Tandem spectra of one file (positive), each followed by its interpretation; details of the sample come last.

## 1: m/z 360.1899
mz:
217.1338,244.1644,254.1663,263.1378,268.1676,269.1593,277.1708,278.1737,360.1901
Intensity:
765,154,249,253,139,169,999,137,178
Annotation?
Ranked ion formulas (unconfirmed): C19H26N3O4+ 0.54. Top candidate: [M+H]+ of C19H25N3O4. If C19H26N3O4+: fragments: 263.1378 C14H19N2O3+, 244.1644 C11H22N3O3+, 217.1338 C13H17N2O+. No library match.

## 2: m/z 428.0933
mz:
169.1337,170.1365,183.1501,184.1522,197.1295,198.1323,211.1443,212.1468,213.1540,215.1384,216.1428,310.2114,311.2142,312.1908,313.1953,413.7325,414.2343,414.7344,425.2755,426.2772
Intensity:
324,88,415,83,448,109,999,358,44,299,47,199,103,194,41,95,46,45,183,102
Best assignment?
Ranked ion formulas (unconfirmed): C17H22N3O6S2+ 0.17. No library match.

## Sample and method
Instrument: maXis 4G
This injection: method: SPL-MS2; run type: blank
Study: Sorangium cellulosum So ce38 and So ceGT47, various media, auto-MS2 and SPL-MS2
Repository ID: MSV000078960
